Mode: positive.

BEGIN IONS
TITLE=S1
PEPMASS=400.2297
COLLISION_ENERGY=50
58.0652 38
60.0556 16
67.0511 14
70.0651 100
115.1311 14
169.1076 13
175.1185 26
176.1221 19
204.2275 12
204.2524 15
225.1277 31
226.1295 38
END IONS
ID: Likely formula C16H29N7O5 ([M+H]+, ion C16H30N7O5+). Likely class: Polypeptides. A better scan would help confirm this. Elutes at 12.9 min.
Peaks:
58.0652 = C3H8N+
70.0651 = C4H8N+
169.1076 = C7H13N4O+
175.1185 = C6H15N4O2+
226.1295 = C9H16N5O2+

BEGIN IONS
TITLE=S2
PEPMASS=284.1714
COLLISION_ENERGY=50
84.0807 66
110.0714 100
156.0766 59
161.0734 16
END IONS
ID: Likely lysylhistidine, NCCCCC(N)C(=O)NC(Cc1cnc[nH]1)C(=O)O or a close isomer (C12H21N5O3, [M+H]+). Likely class: Carboxylic acids and derivatives. Elutes at 12.9 min.
Peaks:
84.0807 = C5H10N+
110.0714 = C5H8N3+
156.0766 = C6H10N3O2+
Chance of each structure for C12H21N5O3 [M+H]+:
lysylhistidine, NCCCCC(N)C(=O)NC(Cc1cnc[nH]1)C(=O)O (0.71)
other (0.29)

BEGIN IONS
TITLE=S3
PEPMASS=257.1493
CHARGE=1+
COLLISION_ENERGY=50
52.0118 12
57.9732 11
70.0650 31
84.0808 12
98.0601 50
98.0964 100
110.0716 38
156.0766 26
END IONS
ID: Likely formula C12H20N2O4 ([M+H]+, ion C12H21N2O4+). Likely class: Carboxylic acids and derivatives. Elutes at 12.9 min.
Peaks:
70.0650 = C4H8N+
84.0808 = C5H10N+
98.0601 = C5H8NO+
98.0964 = C6H12N+
Chance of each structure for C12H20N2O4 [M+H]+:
CCC(C)C(NC(=O)CN1CCCC1=O)C(=O)O (0.10)
CC(C)CC(NC(=O)C1CCCN1C=O)C(=O)O (in silico) (0.06)
CCC(C)C(NC(=O)C1CCCN1C=O)C(=O)O (in silico) (0.05)
CC(C)CC(NC(=O)CN1CCCC1=O)C(=O)O (0.03)
other (0.76)

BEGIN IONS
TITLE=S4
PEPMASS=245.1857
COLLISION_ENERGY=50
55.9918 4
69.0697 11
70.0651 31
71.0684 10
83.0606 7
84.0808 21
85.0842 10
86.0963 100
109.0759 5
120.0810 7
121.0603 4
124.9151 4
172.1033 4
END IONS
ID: Tentatively H-Leu-Ile-OH, CCC(C)C(NC(=O)C(N)CC(C)C)C(=O)O or a related isomer (C12H24N2O3, [M+H]+). Likely class: Carboxylic acids and derivatives. Elutes at 13.0 min.
Peaks:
69.0697 = C5H9+
70.0651 = C4H8N+
83.0606 = C4H7N2+
84.0808 = C5H10N+
86.0963 = C5H12N+
109.0759 = C6H9N2+
120.0810 = C8H10N+
121.0603 = C3H9N2O3+

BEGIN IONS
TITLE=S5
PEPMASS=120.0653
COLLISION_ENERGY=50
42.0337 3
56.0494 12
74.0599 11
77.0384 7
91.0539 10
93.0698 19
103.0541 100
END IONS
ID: Composition C4H10NO3+; not identified further. The spectrum may be mixed. Elutes at 13.0 min.

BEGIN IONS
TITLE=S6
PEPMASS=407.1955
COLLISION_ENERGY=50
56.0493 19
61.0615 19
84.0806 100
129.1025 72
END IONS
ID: Tentatively Lys-Glu-Met, CSCCC(NC(=O)C(CCC(=O)O)NC(=O)C(N)CCCCN)C(=O)O or a related isomer (C16H30N4O6S, [M+H]+). A better scan would help confirm this. Elutes at 13.0 min.
Peaks:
56.0493 = C3H6N+
84.0806 = C5H10N+
129.1025 = C6H13N2O+
Chance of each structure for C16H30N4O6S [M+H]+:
Lys-Glu-Met, CSCCC(NC(=O)C(CCC(=O)O)NC(=O)C(N)CCCCN)C(=O)O (0.57)
other (0.43)

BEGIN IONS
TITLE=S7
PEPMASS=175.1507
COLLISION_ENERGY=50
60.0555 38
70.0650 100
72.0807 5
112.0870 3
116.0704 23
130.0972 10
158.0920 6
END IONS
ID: Unassigned. The spectrum may be mixed. Elutes at 13.0 min.

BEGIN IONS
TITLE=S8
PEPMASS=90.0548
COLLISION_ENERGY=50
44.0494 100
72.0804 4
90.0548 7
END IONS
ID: Tentatively Alanine, CC(N)C(=O)O (C3H7NO2, [M+H]+). Likely class: Carboxylic acids and derivatives. Elutes at 13.0 min.
Peaks:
44.0494 = C2H6N+
90.0548 = precursor
Chance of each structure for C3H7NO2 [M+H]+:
Alanine, CC(N)C(=O)O (0.51)
Sarcosine, CNCC(=O)O (0.13)
other (0.36)

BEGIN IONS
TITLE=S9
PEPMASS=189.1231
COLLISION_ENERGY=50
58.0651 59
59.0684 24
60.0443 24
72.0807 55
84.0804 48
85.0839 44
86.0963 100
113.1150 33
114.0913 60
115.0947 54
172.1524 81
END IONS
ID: Ion formula probably C8H17N2O3+. Elutes at 13.0 min.
Peaks:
58.0651 = C3H8N+
60.0443 = C2H6NO+
72.0807 = C4H10N+
84.0804 = C5H10N+
86.0963 = C5H12N+
114.0913 = C6H12NO+

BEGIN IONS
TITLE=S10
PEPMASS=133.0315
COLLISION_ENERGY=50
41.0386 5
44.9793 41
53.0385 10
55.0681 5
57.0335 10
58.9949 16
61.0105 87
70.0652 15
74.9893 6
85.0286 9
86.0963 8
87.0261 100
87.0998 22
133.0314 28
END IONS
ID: Neutral losses: CH2O2 to 87.0261. By mass alone: 85.0286 C4H5O2+, 57.0335 C3H5O+, 53.0385 C4H5+. Elutes at 13.0 min.

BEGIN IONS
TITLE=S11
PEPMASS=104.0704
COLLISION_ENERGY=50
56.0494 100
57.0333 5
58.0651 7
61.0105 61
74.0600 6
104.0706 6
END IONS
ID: Likely formula C4H9NO2 ([M+H]+, ion C4H10NO2+). Elutes at 13.0 min.
Peaks:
56.0494 = C3H6N+
57.0333 = C3H5O+
58.0651 = C3H8N+
74.0600 = C3H8NO+
104.0706 = precursor
Chance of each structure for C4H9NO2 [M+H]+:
(3-aminooxetan-3-yl)methanol, NC1(CO)COC1 (0.11)
other (0.89)

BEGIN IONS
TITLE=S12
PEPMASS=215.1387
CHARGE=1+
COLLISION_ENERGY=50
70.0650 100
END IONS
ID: Likely H-Pro-Val-OH, CC(C)C(NC(=O)C1CCCN1)C(=O)O or a close isomer (C10H18N2O3, [M+H]+). Likely class: Carboxylic acids and derivatives. Elutes at 13.0 min.
Peaks:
70.0650 = C4H8N+
Chance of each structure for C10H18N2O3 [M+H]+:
H-Pro-Val-OH, CC(C)C(NC(=O)C1CCCN1)C(=O)O (0.78)
other (0.22)

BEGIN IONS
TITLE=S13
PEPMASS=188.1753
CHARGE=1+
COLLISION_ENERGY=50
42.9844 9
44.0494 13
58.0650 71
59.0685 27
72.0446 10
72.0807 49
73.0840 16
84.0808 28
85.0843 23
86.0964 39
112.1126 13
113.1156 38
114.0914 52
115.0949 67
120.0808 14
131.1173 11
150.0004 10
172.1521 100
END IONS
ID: Likely formula C9H21N3O ([M+H]+, ion C9H22N3O+). Some main peaks are unassigned, so the spectrum may be mixed. Elutes at 13.0 min.

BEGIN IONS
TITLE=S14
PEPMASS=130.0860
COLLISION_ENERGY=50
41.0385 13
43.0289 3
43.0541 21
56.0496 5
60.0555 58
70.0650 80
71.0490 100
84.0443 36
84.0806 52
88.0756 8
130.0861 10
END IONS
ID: Likely formula C6H11NO2 ([M+H]+, ion C6H12NO2+). The spectrum may be mixed. Elutes at 13.0 min.
Peaks:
41.0385 = C3H5+
43.0541 = C3H7+
56.0496 = C3H6N+
70.0650 = C4H8N+
71.0490 = C4H7O+
84.0443 = C4H6NO+
84.0806 = C5H10N+
88.0756 = C4H10NO+
130.0861 = precursor
Chance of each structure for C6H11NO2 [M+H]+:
4-Acetamidobutanal, CC(=O)NCCCC=O (0.27)
Pipecolic acid, O=C(O)C1CCCCN1 (0.04)
other (0.69)

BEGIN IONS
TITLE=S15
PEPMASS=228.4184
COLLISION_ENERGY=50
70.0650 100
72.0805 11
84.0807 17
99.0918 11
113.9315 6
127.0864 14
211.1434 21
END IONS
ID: Not annotated. Elutes at 13.0 min.

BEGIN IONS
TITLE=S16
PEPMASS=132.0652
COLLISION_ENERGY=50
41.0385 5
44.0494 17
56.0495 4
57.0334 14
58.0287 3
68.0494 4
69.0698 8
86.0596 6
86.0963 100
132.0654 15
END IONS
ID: Composition C5H10NO3+; not identified further. Some main peaks are unassigned, so the spectrum may be mixed. The spectrum may be mixed. Elutes at 13.0 min.

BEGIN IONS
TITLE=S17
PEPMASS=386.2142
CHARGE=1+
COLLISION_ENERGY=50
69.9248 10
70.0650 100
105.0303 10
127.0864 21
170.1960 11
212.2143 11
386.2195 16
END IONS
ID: Likely formula C15H27N7O5 ([M+H]+, ion C15H28N7O5+). Likely class: Polypeptides. A better scan would help confirm this. Elutes at 13.0 min.
Peaks:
70.0650 = C4H8N+
105.0303 = C2H5N2O3+
127.0864 = C6H11N2O+
Chance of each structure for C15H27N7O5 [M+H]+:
NCC(=O)NCC(=O)N1CCCC1C(=O)NC(CCCN=C(N)N)C(=O)O (0.11)
other (0.89)

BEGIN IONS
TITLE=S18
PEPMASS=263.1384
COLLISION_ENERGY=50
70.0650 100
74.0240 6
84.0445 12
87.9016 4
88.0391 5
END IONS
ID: Ion formula probably C14H19N2O3+. Elutes at 13.0 min.
Peaks:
70.0650 = C4H8N+
74.0240 = C2H4NO2+
84.0445 = C4H6NO+
88.0391 = C3H6NO2+
Chance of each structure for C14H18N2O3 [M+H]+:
Prolylyphenylalanine, O=C(O)C(Cc1ccccc1)NC(=O)C1CCCN1 (0.15)
other (0.85)

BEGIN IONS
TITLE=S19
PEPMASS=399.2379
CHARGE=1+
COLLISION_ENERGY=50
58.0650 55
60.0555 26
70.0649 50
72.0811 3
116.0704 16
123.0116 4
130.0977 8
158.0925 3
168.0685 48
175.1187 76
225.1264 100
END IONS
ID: By mass alone: 130.0977 C5H12N3O+, 116.0704 C5H10NO2+, 70.0649 C4H8N+, 58.0650 C3H8N+. Commonly read as 70.0649 (proline immonium), though other structures fit. Ranked ion formulas (unconfirmed): C22H31N4O3+ 0.08. Elutes at 13.0 min.

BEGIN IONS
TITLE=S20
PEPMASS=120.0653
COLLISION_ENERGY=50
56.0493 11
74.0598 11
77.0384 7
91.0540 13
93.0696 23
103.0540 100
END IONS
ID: Composition C4H10NO3+; not identified further. The spectrum may be mixed. Elutes at 13.0 min.

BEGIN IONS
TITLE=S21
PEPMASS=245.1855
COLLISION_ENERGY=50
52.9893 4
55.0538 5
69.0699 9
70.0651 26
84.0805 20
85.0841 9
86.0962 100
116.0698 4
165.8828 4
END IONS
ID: Tentatively H-Leu-Ile-OH, CCC(C)C(NC(=O)C(N)CC(C)C)C(=O)O or a related isomer (C12H24N2O3, [M+H]+). Likely class: Carboxylic acids and derivatives. Elutes at 13.0 min.
Peaks:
55.0538 = C4H7+
69.0699 = C5H9+
70.0651 = C4H8N+
84.0805 = C5H10N+
86.0962 = C5H12N+

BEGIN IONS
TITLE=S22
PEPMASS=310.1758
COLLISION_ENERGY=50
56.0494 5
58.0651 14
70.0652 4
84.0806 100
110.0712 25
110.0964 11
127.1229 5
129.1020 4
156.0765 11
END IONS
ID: Likely formula C15H23N3O4 ([M+H]+, ion C15H24N3O4+). The spectrum may be mixed. Elutes at 13.0 min.
Peaks:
56.0494 = C3H6N+
58.0651 = C3H8N+
84.0806 = C5H10N+
110.0712 = C5H8N3+
110.0964 = C7H12N+
127.1229 = C7H15N2+
129.1020 = C6H13N2O+
156.0765 = C6H10N3O2+

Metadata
Sample origin: Escherichia coli
Mass spectrometer: Thermo Orbitrap Exploris 240
Material: culture supernatant
Treatment: untreated growth control
Time: 4 h
Strain: clinical isolate
Title: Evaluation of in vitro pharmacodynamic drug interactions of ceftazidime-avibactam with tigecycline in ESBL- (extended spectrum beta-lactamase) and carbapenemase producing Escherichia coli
